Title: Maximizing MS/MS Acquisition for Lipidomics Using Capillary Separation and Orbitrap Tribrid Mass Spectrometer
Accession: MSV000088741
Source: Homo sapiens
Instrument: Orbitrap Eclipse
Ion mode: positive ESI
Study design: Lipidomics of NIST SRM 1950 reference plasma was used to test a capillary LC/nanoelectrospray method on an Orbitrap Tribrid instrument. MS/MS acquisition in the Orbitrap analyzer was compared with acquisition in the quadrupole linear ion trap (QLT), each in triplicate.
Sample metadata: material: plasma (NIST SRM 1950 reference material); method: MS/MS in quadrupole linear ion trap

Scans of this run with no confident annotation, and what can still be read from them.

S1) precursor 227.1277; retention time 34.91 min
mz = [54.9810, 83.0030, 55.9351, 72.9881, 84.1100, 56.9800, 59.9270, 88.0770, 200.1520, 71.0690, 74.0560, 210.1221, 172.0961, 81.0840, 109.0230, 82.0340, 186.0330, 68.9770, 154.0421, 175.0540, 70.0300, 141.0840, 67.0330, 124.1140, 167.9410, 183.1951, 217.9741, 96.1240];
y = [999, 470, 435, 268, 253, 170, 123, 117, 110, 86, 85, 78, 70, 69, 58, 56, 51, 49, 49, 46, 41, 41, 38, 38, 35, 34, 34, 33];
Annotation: Ion formula C12H19O4+; adduct and structure open. This scan alone may not settle the call. Some main peaks are unassigned, so the spectrum may be mixed.

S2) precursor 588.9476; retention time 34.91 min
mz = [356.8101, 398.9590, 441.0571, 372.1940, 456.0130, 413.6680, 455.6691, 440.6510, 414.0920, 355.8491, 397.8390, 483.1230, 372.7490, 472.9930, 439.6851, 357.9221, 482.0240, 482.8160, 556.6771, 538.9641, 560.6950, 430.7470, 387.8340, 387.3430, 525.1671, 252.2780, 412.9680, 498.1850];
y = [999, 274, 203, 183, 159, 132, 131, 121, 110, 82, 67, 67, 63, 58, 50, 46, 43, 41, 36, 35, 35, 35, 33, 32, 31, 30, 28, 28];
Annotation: Likely inorganic or metal-containing ion. (p = 0.65)

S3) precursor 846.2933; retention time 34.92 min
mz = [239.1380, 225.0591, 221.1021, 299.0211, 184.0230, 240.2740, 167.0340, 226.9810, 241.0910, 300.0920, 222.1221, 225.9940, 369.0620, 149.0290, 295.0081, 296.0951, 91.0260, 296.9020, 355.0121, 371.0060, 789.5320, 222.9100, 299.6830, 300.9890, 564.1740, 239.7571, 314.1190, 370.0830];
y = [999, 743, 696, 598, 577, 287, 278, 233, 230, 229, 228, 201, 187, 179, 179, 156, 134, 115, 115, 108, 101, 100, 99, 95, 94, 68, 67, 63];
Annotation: Likely siloxane background ion. This scan alone may not settle the call. (p = 0.93)

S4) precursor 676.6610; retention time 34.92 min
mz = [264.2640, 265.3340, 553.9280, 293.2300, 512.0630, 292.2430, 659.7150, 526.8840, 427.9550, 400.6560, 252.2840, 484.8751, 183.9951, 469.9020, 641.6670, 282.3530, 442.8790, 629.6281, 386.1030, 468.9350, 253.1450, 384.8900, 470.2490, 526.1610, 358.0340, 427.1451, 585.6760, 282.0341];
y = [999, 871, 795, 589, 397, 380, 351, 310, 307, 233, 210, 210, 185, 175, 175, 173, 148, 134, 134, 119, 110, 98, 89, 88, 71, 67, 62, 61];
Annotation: Best ion formula, uncertain: C44H86NO3+. Some main peaks are unassigned, so the spectrum may be mixed.

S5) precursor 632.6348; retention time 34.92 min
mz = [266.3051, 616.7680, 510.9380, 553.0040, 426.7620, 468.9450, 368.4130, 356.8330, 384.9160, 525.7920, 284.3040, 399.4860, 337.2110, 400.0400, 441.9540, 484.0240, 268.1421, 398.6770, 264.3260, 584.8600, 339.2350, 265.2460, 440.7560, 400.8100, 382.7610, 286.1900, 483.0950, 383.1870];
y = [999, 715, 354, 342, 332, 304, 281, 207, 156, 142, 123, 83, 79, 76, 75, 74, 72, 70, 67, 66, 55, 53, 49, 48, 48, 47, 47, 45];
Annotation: Best ion formula, uncertain: C42H82NO2+. This scan alone may not settle the call. Some main peaks are unassigned, so the spectrum may be mixed.

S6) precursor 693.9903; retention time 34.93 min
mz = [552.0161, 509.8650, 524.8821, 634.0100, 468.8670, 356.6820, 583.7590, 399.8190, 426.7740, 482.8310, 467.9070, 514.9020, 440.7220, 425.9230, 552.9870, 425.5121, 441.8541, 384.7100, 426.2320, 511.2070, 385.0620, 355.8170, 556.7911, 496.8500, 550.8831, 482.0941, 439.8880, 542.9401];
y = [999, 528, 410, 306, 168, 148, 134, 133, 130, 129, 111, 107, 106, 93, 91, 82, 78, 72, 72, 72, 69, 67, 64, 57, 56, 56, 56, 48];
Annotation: Likely inorganic or metal-containing ion. (p = 0.65)

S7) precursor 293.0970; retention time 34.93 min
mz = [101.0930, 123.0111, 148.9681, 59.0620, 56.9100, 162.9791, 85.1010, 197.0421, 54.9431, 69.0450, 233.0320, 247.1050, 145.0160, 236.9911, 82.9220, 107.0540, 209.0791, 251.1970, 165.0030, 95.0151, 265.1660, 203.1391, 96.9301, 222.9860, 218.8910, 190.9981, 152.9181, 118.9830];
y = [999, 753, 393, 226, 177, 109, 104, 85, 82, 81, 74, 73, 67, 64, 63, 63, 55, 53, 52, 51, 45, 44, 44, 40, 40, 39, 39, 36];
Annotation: Unknown.

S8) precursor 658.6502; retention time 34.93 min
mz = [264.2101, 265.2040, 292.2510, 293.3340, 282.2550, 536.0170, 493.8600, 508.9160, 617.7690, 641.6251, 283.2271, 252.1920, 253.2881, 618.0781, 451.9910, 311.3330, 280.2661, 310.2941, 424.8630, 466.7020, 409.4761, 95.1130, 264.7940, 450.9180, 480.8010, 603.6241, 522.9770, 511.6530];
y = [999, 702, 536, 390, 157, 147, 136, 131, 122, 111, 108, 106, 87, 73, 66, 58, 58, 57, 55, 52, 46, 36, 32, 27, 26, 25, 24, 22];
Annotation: Ion formula C44H84NO2+; adduct and structure open. This scan alone may not settle the call.

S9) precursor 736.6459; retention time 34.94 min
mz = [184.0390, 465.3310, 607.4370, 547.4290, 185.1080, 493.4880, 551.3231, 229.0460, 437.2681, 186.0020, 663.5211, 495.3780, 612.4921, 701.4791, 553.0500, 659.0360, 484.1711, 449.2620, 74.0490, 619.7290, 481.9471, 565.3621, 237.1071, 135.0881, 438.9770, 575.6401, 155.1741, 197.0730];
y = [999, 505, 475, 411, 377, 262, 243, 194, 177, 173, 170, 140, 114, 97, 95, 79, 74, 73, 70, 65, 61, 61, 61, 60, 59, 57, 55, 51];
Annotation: Best ion formula, uncertain: C45H86NO6+. Some main peaks are unassigned, so the spectrum may be mixed.

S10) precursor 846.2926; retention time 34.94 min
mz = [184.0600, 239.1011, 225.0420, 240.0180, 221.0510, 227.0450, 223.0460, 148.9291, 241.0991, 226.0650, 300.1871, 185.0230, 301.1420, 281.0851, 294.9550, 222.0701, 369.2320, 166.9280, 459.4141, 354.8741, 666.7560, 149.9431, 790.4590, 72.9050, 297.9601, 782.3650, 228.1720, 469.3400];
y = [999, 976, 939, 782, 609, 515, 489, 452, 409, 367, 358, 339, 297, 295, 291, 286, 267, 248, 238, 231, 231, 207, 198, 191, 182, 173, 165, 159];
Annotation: Likely siloxane background ion. This scan alone may not settle the call. (p = 0.93)

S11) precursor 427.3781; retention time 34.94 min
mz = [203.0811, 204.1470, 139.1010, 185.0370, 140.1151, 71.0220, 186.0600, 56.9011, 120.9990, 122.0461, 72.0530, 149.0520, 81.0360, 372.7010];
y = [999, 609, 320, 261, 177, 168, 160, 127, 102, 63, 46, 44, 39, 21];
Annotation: Best ion formula, uncertain: C26H51O4+. This scan alone may not settle the call. Some main peaks are unassigned, so the spectrum may be mixed.

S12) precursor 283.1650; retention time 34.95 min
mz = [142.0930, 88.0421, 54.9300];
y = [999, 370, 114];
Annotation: Best ion formula, uncertain: C14H23N2O4+. This scan alone may not settle the call. Some main peaks are unassigned, so the spectrum may be mixed.

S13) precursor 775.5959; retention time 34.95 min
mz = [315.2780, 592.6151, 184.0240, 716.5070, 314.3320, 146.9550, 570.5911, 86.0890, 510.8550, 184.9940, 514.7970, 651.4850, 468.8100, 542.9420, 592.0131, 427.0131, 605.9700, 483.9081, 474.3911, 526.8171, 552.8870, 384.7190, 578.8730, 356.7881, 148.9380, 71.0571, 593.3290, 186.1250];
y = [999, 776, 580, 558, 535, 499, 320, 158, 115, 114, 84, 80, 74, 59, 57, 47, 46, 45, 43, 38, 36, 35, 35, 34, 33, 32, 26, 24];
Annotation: A weak lead: PC 34:2, C42H80NO8P, [M+NH4]+. (p = 0.52).
Fragment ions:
  184.0240: C7H6NO5+
  315.2780: C21H35N2+

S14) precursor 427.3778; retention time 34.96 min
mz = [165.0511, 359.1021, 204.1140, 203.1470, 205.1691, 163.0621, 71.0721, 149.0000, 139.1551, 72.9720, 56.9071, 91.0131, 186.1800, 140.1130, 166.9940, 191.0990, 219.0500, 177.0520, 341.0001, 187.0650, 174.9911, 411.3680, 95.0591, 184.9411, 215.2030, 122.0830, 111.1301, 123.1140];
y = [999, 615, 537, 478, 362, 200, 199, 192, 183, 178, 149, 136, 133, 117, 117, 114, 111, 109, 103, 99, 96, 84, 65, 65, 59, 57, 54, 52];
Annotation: Ion formula C26H51O4+; adduct and structure open. This scan alone may not settle the call. Some main peaks are unassigned, so the spectrum may be mixed.

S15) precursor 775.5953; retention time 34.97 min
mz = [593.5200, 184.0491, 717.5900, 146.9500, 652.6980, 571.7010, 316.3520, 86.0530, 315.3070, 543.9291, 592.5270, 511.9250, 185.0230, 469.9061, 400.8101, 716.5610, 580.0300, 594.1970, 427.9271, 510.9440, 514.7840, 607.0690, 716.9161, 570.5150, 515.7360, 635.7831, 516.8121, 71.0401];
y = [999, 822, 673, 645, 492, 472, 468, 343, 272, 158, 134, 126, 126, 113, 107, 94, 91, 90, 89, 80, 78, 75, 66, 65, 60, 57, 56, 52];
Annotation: Probably PC 34:2, C42H80NO8P, as [M+NH4]+.

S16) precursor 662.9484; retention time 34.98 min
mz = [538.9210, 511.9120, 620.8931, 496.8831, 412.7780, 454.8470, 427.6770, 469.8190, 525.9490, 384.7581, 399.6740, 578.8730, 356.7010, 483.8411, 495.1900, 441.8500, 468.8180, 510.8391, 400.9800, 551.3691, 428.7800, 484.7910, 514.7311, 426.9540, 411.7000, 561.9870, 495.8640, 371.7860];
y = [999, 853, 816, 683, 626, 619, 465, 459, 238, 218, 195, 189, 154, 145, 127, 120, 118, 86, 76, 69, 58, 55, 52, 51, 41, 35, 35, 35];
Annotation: Likely inorganic or metal-containing ion. (p = 0.65)

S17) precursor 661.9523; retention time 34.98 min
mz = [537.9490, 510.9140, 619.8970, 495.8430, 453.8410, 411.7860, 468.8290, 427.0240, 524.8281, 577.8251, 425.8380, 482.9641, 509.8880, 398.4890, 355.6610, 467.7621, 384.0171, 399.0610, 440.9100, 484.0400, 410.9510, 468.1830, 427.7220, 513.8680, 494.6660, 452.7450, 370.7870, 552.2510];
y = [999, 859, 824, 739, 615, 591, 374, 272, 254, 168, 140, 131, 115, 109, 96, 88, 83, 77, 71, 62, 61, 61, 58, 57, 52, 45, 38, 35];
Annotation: Likely inorganic or metal-containing ion. (p = 0.65)

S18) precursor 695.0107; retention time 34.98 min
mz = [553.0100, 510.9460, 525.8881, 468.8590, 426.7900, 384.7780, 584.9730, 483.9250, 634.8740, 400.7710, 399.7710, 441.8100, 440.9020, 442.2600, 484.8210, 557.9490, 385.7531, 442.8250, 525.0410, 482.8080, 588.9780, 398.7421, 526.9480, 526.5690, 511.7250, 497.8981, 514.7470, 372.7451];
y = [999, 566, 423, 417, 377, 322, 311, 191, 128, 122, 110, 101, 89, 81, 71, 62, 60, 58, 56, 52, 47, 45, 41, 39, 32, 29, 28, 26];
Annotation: Likely inorganic or metal-containing ion. (p = 0.65)

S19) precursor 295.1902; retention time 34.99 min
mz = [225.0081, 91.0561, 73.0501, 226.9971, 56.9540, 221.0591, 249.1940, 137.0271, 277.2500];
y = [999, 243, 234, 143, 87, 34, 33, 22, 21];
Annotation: Likely siloxane background ion. This scan alone may not settle the call. (p = 0.93)
